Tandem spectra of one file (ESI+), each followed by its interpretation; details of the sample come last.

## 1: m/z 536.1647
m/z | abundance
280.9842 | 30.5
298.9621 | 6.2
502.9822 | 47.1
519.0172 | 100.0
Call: Likely siloxane background ion. This scan alone may not settle the call. Estimated probability 0.93. RT = 1168 s

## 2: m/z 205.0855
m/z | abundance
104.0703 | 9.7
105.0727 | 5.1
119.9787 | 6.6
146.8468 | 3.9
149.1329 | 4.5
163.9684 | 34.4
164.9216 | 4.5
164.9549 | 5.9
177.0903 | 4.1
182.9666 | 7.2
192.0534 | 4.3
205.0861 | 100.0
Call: Best ion formula, uncertain: C12H13O3+. This scan alone may not settle the call. RT = 1170 s

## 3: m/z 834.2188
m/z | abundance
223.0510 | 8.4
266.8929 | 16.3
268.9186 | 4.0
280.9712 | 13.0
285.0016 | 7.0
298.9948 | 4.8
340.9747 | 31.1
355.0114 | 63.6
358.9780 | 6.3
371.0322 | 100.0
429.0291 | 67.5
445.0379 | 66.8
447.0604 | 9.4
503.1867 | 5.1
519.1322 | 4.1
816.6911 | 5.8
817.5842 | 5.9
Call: Likely siloxane background ion. This scan alone may not settle the call. Estimated probability 0.93. RT = 1173 s

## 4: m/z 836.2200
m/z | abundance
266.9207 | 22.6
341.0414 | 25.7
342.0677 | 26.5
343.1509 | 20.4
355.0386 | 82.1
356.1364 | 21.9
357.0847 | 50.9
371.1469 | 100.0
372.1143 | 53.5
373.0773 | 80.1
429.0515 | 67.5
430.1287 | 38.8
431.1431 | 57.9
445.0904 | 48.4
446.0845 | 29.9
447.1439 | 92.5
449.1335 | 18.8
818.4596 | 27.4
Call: Likely siloxane background ion. This scan alone may not settle the call. Estimated probability 0.93. RT = 1173 s

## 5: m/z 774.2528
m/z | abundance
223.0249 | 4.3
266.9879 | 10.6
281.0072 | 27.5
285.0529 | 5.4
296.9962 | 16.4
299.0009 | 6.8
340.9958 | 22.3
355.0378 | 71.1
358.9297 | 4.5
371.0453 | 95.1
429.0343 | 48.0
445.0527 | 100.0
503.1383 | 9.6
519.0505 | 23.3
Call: Likely siloxane background ion. This scan alone may not settle the call. Estimated probability 0.93. RT = 1183 s

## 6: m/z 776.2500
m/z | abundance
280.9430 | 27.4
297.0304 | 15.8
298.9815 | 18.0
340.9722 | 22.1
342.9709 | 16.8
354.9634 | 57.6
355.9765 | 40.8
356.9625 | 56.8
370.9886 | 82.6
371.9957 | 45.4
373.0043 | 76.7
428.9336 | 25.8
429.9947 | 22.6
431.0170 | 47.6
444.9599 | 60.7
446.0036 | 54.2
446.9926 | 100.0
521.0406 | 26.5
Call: Likely siloxane background ion. This scan alone may not settle the call. Estimated probability 0.93. RT = 1183 s

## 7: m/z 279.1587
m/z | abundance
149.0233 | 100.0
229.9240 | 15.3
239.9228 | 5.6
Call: Likely formula C16H22O4 ([M+H]+, ion C16H23O4+). This scan alone may not settle the call. Estimated probability 0.72. RT = 1186 s.
Candidates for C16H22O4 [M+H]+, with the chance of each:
  27% Dibutyl phthalate, CCCCOC(=O)c1ccccc1C(=O)OCCCC
  7% Diisobutyl phthalate, CC(C)COC(=O)c1ccccc1C(=O)OCC(C)C
  6% Octyl hydrogen phthalate, CCCCCCCCOC(=O)c1ccccc1C(=O)O
  60% something else
Peak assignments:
  149.0233 C8H5O3+ (loss of C8H18O)

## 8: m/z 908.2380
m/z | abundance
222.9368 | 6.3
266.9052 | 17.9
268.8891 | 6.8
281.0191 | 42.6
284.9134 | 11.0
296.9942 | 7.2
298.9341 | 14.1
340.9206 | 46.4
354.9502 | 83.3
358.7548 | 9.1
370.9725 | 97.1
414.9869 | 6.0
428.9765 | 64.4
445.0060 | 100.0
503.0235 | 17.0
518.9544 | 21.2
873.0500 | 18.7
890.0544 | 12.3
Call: Likely siloxane background ion. This scan alone may not settle the call. Estimated probability 0.93. RT = 1208 s

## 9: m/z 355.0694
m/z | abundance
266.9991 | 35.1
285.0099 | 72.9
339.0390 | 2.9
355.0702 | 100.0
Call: Likely siloxane background ion. Estimated probability 0.95. RT = 1211 s

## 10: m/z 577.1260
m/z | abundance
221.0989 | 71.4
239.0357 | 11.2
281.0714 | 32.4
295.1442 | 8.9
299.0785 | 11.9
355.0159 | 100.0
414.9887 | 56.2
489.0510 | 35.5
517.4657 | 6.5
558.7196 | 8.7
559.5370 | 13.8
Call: Likely siloxane background ion. This scan alone may not settle the call. Estimated probability 0.93. RT = 1212 s

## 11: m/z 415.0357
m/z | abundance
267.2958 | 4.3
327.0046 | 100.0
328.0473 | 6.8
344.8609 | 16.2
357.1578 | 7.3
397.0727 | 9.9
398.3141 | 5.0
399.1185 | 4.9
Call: Likely inorganic or metal-containing ion. This scan alone may not settle the call. Estimated probability 0.78. RT = 1220 s

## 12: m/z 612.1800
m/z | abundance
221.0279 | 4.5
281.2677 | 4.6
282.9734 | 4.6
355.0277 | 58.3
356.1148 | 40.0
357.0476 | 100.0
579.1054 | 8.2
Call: Likely siloxane background ion. This scan alone may not settle the call. Estimated probability 0.91. RT = 1230 s

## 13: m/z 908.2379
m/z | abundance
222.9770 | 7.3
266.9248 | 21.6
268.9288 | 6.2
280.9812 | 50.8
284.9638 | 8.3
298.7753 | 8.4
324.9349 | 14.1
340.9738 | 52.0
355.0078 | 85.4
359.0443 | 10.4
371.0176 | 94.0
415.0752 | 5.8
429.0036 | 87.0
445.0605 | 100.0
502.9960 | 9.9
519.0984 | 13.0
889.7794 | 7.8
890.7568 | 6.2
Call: Likely siloxane background ion. This scan alone may not settle the call. Estimated probability 0.93. RT = 1231 s

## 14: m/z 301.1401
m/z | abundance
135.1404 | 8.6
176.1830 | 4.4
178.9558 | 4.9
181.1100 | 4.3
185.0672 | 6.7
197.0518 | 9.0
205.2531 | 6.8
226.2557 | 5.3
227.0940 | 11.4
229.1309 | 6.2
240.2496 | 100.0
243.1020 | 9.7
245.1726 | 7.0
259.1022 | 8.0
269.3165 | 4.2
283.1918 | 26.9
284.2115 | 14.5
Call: Composition C16H22NaO4+; not identified further. This ion alone may not settle the call. Some main peaks are unassigned, so the spectrum may be mixed. RT = 1238 s

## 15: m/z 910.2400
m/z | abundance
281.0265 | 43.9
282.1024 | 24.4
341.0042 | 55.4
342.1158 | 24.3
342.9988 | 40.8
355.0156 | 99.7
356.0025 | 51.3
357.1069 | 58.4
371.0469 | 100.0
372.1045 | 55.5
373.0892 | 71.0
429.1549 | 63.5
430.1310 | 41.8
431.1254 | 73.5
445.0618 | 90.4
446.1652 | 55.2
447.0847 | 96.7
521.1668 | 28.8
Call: Likely siloxane background ion. This scan alone may not settle the call. Estimated probability 0.93. RT = 1245 s

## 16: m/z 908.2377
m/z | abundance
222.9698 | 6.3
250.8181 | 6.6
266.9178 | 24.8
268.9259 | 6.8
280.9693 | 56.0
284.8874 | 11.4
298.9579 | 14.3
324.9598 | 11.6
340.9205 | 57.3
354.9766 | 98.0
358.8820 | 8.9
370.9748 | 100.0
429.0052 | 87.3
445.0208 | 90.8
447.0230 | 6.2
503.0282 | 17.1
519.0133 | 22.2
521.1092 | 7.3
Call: Likely siloxane background ion. This scan alone may not settle the call. Estimated probability 0.93. RT = 1255 s

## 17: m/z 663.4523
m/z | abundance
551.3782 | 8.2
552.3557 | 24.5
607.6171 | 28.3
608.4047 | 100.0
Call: Composition C42H64O4P+; not identified further. This scan alone may not settle the call. RT = 1258 s

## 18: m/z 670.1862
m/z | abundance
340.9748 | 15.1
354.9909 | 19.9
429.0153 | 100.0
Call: Likely siloxane background ion. This scan alone may not settle the call. Estimated probability 0.93. RT = 1260 s

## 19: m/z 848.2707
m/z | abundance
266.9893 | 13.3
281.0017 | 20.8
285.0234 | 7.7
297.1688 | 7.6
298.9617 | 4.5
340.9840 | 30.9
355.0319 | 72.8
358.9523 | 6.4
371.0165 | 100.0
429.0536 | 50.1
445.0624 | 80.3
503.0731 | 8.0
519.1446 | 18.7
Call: Likely siloxane background ion. This scan alone may not settle the call. Estimated probability 0.93. RT = 1270 s

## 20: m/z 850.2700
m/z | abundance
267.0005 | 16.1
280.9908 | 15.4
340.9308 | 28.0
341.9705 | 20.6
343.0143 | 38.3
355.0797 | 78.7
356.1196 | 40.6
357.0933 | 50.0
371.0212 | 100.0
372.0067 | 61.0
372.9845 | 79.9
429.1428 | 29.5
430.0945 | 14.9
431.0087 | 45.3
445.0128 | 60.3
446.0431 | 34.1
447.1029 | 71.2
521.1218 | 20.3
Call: Likely siloxane background ion. This scan alone may not settle the call. Estimated probability 0.93. RT = 1272 s

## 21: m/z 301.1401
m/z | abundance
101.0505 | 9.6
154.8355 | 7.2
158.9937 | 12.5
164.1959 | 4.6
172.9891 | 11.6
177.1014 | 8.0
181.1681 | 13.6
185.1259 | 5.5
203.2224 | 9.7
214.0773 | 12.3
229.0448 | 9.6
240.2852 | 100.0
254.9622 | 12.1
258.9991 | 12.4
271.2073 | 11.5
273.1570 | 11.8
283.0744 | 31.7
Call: Composition C16H22NaO4+; not identified further. This ion alone may not settle the call. Some main peaks are unassigned, so the spectrum may be mixed. RT = 1278 s

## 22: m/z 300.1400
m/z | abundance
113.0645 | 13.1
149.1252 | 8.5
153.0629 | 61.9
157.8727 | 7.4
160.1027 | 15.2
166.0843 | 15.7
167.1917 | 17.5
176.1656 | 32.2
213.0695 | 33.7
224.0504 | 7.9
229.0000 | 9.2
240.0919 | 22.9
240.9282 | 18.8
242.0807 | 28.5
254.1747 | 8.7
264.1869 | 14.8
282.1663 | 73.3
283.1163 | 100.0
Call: Best ion formula, uncertain: C10H18N7O4+. Some main peaks are unassigned, so the spectrum may be mixed. RT = 1279 s

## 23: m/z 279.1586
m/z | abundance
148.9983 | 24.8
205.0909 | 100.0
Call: Best ion formula, uncertain: C16H23O4+. Some main peaks are unassigned, so the spectrum may be mixed. RT = 1281 s

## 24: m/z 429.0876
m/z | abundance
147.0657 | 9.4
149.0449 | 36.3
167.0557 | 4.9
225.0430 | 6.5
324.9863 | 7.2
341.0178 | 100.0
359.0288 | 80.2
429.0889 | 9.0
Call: Likely siloxane background ion. Estimated probability 0.95. RT = 1291 s

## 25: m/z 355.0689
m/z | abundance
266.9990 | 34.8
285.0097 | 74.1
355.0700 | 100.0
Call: Likely siloxane background ion. Estimated probability 0.95. RT = 1294 s

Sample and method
Mass spectrometer: LTQ Velos ETD
Run type: blank
Method: LC-MS/MS lipidomics positive mode
Data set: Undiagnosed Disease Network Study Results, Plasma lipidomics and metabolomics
